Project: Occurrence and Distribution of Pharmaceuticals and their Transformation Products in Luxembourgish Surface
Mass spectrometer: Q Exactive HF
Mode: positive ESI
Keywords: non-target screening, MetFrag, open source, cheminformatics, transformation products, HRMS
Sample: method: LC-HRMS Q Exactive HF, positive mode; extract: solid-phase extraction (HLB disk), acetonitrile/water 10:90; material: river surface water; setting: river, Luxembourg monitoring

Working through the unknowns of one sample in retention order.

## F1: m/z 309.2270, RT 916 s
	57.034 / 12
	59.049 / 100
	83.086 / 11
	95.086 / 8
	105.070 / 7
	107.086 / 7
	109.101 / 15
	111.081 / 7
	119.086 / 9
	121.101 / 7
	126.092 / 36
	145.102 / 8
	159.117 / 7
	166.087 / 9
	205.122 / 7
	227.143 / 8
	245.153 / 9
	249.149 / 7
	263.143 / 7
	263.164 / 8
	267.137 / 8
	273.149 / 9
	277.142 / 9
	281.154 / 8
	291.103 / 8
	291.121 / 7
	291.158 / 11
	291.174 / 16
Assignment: Tentative composition C15H33O6+. (p = 0.57).
Peak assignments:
159.117 = C12H15+
145.102 = C11H13+
121.101 = C9H13+
119.086 = C9H11+
111.081 = C7H11O+
109.101 = C8H13+
107.086 = C8H11+
105.070 = C8H9+
95.086 = C7H11+
83.086 = C6H11+
59.049 = C3H7O+
57.034 = C3H5O+
Ranked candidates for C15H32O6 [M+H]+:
0.32 PPG (5), CC(O)COC(C)COC(C)COC(C)COC(C)CO
0.06 1,2,3-Tris((1-ethoxy)ethoxy)propane, CCOC(C)OCC(COC(C)OCC)OC(C)OCC
0.04 2-[2-(2-hydroxypropoxy)propoxy]-7-methyloctane-1,5,7-triol, CC(O)COC(C)COC(CO)CCC(O)CC(C)(C)O
0.58 not listed

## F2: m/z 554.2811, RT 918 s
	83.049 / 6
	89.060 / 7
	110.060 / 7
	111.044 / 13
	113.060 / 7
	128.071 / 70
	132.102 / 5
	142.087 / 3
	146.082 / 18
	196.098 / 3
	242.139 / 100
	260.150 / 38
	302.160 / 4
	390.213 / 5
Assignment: Tentative composition C24H44NO13+. (p = 0.89).
Peak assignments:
390.213 = C18H32NO8+
260.150 = C12H22NO5+
242.139 = C12H20NO4+
146.082 = C6H12NO3+
132.102 = C6H14NO2+
128.071 = C6H10NO2+
113.060 = C6H9O2+
111.044 = C6H7O2+
110.060 = C6H8NO+
89.060 = C4H9O2+
83.049 = C5H7O+

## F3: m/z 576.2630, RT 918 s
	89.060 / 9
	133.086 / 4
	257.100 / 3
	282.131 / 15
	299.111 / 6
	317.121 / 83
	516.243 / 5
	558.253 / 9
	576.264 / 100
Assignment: Tentative composition C24H43NNaO13+. (p = 0.79).
Peak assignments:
576.264 = C24H43NNaO13+ precursor
558.253 = C24H41NNaO12+
516.243 = C22H39NNaO11+
317.121 = C12H22NaO8+
299.111 = C12H20NaO7+
282.131 = C12H21NNaO5+
133.086 = C6H13O3+
89.060 = C4H9O2+

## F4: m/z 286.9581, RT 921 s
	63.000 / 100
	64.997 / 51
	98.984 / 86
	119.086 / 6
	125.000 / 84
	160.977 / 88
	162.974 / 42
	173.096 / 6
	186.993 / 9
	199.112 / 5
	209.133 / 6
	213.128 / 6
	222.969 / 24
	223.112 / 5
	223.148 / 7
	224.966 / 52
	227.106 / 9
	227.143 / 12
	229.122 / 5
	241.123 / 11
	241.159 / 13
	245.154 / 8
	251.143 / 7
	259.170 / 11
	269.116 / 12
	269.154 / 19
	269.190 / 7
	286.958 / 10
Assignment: Tentative composition C6H13Cl3O4P+. The selected precursor is its M+2 isotope peak. (p = 0.69)

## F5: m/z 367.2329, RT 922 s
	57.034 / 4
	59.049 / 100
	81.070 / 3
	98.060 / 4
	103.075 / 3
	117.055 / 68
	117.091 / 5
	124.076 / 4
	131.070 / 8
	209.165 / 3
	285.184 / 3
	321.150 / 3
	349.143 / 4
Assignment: Tentative composition C17H35O8+. (p = 0.51).
Peak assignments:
131.070 = C6H11O3+
117.091 = C6H13O2+
117.055 = C5H9O3+
59.049 = C3H7O+

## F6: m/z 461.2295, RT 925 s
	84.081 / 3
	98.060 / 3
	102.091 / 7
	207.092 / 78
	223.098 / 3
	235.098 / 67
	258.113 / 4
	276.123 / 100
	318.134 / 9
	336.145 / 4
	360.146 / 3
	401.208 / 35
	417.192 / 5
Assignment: C25H29N6O3+; most likely C25H28N6O3 as [M+H]+. No structure assigned. (p = 0.80).
Peak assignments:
417.192 = C24H25N4O3+
401.208 = C23H25N6O+
336.145 = C18H18N5O2+
235.098 = C14H11N4+
207.092 = C14H11N2+
102.091 = C5H12NO+

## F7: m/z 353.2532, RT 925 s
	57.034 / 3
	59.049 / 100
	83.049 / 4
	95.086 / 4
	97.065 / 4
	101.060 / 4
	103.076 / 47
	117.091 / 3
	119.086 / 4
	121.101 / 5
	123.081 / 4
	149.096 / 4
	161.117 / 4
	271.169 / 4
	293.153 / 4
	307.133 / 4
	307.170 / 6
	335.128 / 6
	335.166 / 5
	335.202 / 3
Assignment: Tentatively CC(O)COC(C)COC(C)COC(C)COC(C)COC(C)O or a related isomer (C17H36O7, [M+H]+). Class: Organooxygen compounds. (p = 0.51).
Peak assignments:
121.101 = C9H13+
103.076 = C5H11O2+
101.060 = C5H9O2+
95.086 = C7H11+
59.049 = C3H7O+
Ranked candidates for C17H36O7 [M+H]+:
0.08 CC(O)COC(C)COC(C)COC(C)COC(C)COC(C)O
0.08 CC(O)COC(C)COC(C)COC(C)COC(C)COCCO (in silico)
0.05 CC(CO)OCC(C)OCC(C)OCC(C)OCC(C)OCCO (in silico)
0.79 not listed

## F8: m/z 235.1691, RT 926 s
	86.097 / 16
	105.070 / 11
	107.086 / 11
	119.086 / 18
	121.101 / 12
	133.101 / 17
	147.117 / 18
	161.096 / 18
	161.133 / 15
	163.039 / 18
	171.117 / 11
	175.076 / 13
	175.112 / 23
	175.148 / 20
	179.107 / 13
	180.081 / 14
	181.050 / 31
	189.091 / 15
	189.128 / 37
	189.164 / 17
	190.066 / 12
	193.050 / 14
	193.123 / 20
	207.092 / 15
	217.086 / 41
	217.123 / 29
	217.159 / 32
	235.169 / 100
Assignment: Losses from the precursor: H2O to 217.159, C3H6 to 193.123, C2H6O to 189.128, C2H4O2 to 175.148. Low-mass fragments fit 161.133 C12H17+, 147.117 C11H15+, 133.101 C10H13+, 121.101 C9H13+, 119.086 C9H11+, 107.086 C8H11+, 105.070 C8H9+, 86.097 C5H12N+. Often a marker: 86.097 (leucine or isoleucine immonium); isomers are possible. No formula scored well. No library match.

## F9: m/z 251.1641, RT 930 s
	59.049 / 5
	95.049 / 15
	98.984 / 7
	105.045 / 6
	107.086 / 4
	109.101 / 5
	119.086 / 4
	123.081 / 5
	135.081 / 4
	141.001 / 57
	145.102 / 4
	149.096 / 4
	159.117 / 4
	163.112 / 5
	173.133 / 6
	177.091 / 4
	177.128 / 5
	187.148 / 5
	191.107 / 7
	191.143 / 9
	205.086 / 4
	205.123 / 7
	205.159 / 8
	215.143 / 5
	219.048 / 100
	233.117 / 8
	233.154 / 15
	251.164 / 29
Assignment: C15H23O3+; most likely C15H22O3 as [M+H]+. No structure assigned. Much of the strong signal is not assigned to this ion.

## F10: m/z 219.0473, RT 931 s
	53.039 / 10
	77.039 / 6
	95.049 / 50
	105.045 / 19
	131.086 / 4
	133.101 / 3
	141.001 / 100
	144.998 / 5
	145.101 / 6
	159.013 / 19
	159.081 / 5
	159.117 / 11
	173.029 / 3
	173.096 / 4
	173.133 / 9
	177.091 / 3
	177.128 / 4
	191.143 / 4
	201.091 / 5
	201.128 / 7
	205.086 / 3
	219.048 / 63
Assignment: [M+H]+ of C12H10O2S, probably Diphenylsulfone, O=S(=O)(c1ccccc1)c1ccccc1. (p = 0.78).
Peak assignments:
219.048 = C12H11O2S+ precursor
159.081 = C11H11O+
141.001 = C6H5O2S+ from *S(=O)(=O)c1ccccc1
95.049 = C6H7O+
77.039 = C6H5+ phenyl
53.039 = C4H5+
Ranked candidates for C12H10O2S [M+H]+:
0.78 Diphenylsulfone, O=S(=O)(c1ccccc1)c1ccccc1
0.22 not listed

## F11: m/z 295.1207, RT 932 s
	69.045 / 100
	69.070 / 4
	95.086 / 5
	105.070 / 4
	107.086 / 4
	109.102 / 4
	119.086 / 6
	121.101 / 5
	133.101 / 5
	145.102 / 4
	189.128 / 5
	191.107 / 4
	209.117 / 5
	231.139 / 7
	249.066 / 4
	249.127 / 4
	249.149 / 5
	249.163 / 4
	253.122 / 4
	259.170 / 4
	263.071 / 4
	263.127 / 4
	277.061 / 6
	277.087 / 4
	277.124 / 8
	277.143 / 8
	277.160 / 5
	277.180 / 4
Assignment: Low-mass fragments fit 133.101 C10H13+, 119.086 C9H11+, 69.045 C3H5N2+. Ranked ion formulas (unconfirmed): C15H20ClN2O2+ 0.39. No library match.

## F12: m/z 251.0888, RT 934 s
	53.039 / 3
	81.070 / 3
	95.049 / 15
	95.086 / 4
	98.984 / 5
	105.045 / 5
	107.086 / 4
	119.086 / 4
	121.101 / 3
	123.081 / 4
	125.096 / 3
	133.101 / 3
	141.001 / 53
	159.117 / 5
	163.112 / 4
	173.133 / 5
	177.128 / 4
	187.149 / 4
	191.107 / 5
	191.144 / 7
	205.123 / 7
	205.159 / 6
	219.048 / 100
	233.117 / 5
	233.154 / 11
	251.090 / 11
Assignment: Tentative composition C11H16NaO5+. Another ion of the same compound would help confirm this. Much of the strong signal is not assigned to this ion.

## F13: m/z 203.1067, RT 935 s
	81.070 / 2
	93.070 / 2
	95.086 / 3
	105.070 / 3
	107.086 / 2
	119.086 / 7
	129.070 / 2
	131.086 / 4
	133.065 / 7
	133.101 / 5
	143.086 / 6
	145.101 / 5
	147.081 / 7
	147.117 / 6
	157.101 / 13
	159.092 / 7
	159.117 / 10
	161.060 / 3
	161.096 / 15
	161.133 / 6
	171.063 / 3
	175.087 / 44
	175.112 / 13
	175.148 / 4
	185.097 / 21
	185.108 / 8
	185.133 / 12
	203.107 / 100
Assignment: Ion formula C13H15O2+; adduct and structure open. (p = 0.97).
Peak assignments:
203.107 = C13H15O2+ precursor
185.097 = C13H13O+
175.112 = C12H15O+
161.096 = C11H13O+
161.060 = C10H9O2+
159.117 = C12H15+
157.101 = C12H13+
147.117 = C11H15+
147.081 = C10H11O+
145.101 = C11H13+
143.086 = C11H11+
133.101 = C10H13+
133.065 = C9H9O+
131.086 = C10H11+
129.070 = C10H9+
119.086 = C9H11+
107.086 = C8H11+
105.070 = C8H9+
95.086 = C7H11+
93.070 = C7H9+
81.070 = C6H9+

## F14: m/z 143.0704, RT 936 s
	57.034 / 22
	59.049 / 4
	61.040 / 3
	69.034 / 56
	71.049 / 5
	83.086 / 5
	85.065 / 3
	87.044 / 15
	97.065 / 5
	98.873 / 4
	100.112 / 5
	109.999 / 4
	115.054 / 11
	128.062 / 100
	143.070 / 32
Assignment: Ion formula C7H11O3+; adduct and structure open.

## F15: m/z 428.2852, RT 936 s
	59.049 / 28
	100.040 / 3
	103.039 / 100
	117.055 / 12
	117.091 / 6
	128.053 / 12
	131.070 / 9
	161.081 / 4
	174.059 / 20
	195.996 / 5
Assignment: C19H42NO9+; most likely C19H38O9 as [M+NH4]+. No structure assigned. Class: Carboxylic acids and derivatives. This scan alone may not settle the call. (p = 0.88).
Peak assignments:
161.081 = C7H13O4+
131.070 = C6H11O3+
117.091 = C6H13O2+
117.055 = C5H9O3+
103.039 = C4H7O3+
59.049 = C3H7O+
Ranked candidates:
0.27 COCCOCCOCCOCCOCCOCCOCC(=O)OC(C)(C)C as [M+NH4]+
0.03 COCCOCCOCCOCCOCCOCCOCCOCCOCCN as [M+H]+
0.03 CCCCOCCOCCOCCOCCOCCOCCOCC(=O)OC as [M+NH4]+
0.67 not listed
